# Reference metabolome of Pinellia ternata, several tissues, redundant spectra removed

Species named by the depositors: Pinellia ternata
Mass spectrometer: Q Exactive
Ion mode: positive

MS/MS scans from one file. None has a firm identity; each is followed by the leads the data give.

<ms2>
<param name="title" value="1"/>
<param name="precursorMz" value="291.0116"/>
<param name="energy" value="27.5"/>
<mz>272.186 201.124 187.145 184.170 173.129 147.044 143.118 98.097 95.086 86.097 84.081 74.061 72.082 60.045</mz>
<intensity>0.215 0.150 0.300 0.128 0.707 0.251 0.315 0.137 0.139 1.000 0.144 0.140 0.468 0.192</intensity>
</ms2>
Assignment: Small ions: 84.081 C5H10N+. No confident formula. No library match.

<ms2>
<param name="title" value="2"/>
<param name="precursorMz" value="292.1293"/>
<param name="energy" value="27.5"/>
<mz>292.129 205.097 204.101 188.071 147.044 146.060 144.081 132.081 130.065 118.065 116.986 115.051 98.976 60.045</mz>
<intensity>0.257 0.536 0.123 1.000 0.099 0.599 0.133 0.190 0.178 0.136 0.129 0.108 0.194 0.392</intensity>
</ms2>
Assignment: [M+H]+ of C14H17N3O4; probably NC(CO)C(=O)NC(Cc1c[nH]c2ccccc12)C(=O)O or a near isomer.
Structure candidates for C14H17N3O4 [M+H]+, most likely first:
- NC(CO)C(=O)NC(Cc1c[nH]c2ccccc12)C(=O)O (72%)
- none of these (28%)
Fragment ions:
- 60.045 = C2H6NO+
- 115.051 = C4H7N2O2+
- 118.065 = C8H8N+
- 130.065 = C9H8N+
- 132.081 = C9H10N+
- 144.081 = C10H10N+
- 146.060 = C9H8NO+
- 147.044 = C9H7O2+
- 188.071 = C11H10NO2+
- 204.101 = C12H14NO2+
- 205.097 = C11H13N2O2+
- 292.129 = C14H18N3O4+ precursor

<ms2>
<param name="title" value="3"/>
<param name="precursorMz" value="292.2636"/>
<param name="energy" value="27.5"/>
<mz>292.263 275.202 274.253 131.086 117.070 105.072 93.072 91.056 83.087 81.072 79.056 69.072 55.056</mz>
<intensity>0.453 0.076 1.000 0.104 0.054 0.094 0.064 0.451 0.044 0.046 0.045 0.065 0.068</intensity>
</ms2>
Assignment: Precursor loses H2O to 274.253. No confident formula. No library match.

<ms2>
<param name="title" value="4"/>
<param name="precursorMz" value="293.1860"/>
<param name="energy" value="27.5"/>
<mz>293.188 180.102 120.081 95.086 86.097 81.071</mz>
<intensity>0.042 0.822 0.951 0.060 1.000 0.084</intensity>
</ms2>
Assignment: Tentatively COC(=O)C(Cc1ccccc1)NC(=O)C(N)CC(C)C or a related isomer (C16H24N2O3, [M+H]+). Likely class: Carboxylic acids and derivatives.
Structure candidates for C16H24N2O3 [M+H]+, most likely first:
- COC(=O)C(Cc1ccccc1)NC(=O)C(N)CC(C)C (69%)
- none of these (31%)
Fragment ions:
- 81.071 = C6H9+
- 86.097 = C5H12N+
- 95.086 = C7H11+
- 120.081 = C8H10N+
- 180.102 = C10H14NO2+
- 293.188 = C16H25N2O3+ precursor

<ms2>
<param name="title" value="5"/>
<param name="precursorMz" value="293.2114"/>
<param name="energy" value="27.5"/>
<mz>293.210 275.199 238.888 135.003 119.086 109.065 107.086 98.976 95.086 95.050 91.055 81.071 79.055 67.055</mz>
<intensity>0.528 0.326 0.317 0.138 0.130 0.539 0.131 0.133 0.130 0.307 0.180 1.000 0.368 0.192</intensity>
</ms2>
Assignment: Ion C18H29O3+, likely [M+H]+ of C18H28O3; structure open.
Fragment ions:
- 67.055 = C5H7+
- 79.055 = C6H7+
- 81.071 = C6H9+
- 91.055 = C7H7+
- 95.050 = C6H7O+
- 95.086 = C7H11+
- 107.086 = C8H11+
- 109.065 = C7H9O+
- 119.086 = C9H11+
- 293.210 = C18H29O3+ precursor

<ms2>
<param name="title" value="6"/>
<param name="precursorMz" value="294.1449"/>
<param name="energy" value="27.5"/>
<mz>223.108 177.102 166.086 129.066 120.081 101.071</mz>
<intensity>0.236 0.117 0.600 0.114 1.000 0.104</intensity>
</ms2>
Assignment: [M+H]+ of C14H19N3O4; probably Ala-Gly-Phe, CC(N)C(=O)NCC(=O)NC(Cc1ccccc1)C(=O)O or a near isomer.
Structure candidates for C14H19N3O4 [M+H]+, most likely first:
- Ala-Gly-Phe, CC(N)C(=O)NCC(=O)NC(Cc1ccccc1)C(=O)O (75%)
- none of these (25%)
Fragment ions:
- 101.071 = C4H9N2O+
- 120.081 = C8H10N+
- 129.066 = C5H9N2O2+
- 166.086 = C9H12NO2+
- 177.102 = C10H13N2O+
- 223.108 = C11H15N2O3+

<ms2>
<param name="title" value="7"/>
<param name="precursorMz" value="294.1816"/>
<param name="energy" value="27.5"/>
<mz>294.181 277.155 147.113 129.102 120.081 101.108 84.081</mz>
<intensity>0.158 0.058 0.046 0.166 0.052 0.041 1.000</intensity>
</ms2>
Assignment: Tentatively Lysylphenylalanine, NCCCCC(N)C(=O)NC(Cc1ccccc1)C(=O)O or a related isomer (C15H23N3O3, [M+H]+).
Structure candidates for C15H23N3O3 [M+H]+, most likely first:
- Lysylphenylalanine, NCCCCC(N)C(=O)NC(Cc1ccccc1)C(=O)O (59%)
- phenylalanyllysine, NCCCCC(NC(=O)C(N)Cc1ccccc1)C(=O)O (6%)
- none of these (35%)
Fragment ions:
- 84.081 = C5H10N+
- 101.108 = C5H13N2+
- 120.081 = C8H10N+
- 129.102 = C6H13N2O+
- 147.113 = C6H15N2O2+
- 277.155 = C15H21N2O3+
- 294.181 = C15H24N3O3+ precursor

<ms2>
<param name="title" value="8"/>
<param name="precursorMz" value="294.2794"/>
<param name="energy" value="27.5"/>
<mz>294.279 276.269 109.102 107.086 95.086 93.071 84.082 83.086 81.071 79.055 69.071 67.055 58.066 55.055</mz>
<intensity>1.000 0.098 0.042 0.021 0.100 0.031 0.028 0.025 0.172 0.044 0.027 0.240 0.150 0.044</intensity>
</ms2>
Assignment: Ion C19H36NO+, likely [M+H]+ of C19H35NO; structure open.
Fragment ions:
- 55.055 = C4H7+
- 58.066 = C3H8N+
- 67.055 = C5H7+
- 69.071 = C5H9+
- 79.055 = C6H7+
- 81.071 = C6H9+
- 83.086 = C6H11+
- 84.082 = C5H10N+
- 93.071 = C7H9+
- 95.086 = C7H11+
- 107.086 = C8H11+
- 109.102 = C8H13+
- 276.269 = C19H34N+
- 294.279 = C19H36NO+ precursor

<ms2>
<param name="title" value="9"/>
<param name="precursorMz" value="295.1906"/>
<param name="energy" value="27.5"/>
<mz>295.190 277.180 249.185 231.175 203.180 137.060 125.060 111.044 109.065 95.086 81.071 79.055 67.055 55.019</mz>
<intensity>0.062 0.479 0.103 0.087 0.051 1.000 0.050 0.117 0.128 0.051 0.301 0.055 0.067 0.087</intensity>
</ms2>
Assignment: Ion C17H27O4+, likely [M+H]+ of C17H26O4; structure open.
Fragment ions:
- 55.019 = C3H3O+
- 67.055 = C5H7+
- 79.055 = C6H7+
- 81.071 = C6H9+
- 95.086 = C7H11+
- 109.065 = C7H9O+
- 111.044 = C6H7O2+
- 125.060 = C7H9O2+
- 137.060 = C8H9O2+
- 203.180 = C15H23+
- 231.175 = C16H23O+
- 249.185 = C16H25O2+
- 277.180 = C17H25O3+
- 295.190 = C17H27O4+ precursor

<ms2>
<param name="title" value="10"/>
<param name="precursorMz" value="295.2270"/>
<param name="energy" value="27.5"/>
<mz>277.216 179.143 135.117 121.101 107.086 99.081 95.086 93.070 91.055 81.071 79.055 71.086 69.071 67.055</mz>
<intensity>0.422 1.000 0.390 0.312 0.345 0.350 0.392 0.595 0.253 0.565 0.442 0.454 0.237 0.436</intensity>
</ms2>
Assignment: A weak lead: FA 18:3;O, C18H30O3, [M+H]+.
Fragment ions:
- 67.055 = C5H7+
- 69.071 = C5H9+
- 71.086 = C5H11+
- 79.055 = C6H7+
- 81.071 = C6H9+
- 91.055 = C7H7+
- 93.070 = C7H9+
- 95.086 = C7H11+
- 99.081 = C6H11O+
- 107.086 = C8H11+
- 121.101 = C9H13+
- 135.117 = C10H15+
- 179.143 = C12H19O+
- 277.216 = C18H29O2+

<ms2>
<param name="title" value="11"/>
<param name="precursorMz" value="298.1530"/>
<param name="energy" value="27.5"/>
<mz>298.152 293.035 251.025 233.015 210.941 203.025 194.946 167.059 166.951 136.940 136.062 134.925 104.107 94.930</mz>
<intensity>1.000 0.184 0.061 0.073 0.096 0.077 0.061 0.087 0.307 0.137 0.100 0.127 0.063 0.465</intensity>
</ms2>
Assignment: Small ions: 136.062 C5H6N5+, 104.107 C5H14NO+. Commonly read as 136.062 (protonated adenine), though other structures fit. No confident formula. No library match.

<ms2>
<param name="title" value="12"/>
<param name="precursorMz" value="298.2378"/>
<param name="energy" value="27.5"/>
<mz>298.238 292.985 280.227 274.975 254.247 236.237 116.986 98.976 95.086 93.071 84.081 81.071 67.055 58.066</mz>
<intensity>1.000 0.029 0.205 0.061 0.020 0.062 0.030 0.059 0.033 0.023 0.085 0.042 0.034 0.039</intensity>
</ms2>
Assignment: Ion C17H32NO3+, likely [M+H]+ of C17H31NO3; structure open.
Fragment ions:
- 58.066 = C3H8N+
- 67.055 = C5H7+
- 81.071 = C6H9+
- 84.081 = C5H10N+
- 93.071 = C7H9+
- 95.086 = C7H11+
- 236.237 = C16H30N+
- 280.227 = C17H30NO2+
- 298.238 = C17H32NO3+ precursor

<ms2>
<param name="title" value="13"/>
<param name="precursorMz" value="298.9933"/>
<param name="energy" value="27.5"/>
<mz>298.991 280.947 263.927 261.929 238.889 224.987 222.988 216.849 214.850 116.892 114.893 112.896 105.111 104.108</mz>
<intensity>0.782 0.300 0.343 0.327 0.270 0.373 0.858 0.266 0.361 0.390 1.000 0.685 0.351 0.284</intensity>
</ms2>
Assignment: Reads as inorganic or metal-containing ion.

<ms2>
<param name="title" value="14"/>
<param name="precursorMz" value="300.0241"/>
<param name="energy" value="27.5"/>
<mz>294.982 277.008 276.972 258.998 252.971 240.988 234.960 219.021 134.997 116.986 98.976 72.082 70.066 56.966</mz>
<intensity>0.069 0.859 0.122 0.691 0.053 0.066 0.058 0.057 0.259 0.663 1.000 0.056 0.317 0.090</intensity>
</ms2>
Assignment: Reads as calcium adduct ion (CaC6H14NO10+).

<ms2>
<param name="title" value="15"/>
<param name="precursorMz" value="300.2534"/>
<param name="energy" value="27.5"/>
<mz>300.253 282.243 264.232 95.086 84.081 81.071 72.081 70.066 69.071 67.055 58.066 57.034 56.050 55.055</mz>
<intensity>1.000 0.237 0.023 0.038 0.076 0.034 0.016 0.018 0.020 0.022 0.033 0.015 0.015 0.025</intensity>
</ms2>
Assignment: Ion C17H34NO3+, likely [M+H]+ of C17H33NO3; structure open.
Fragment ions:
- 55.055 = C4H7+
- 56.050 = C3H6N+
- 57.034 = C3H5O+
- 58.066 = C3H8N+
- 67.055 = C5H7+
- 69.071 = C5H9+
- 70.066 = C4H8N+
- 72.081 = C4H10N+
- 81.071 = C6H9+
- 84.081 = C5H10N+
- 95.086 = C7H11+
- 264.232 = C17H30NO+
- 282.243 = C17H32NO2+
- 300.253 = C17H34NO3+ precursor
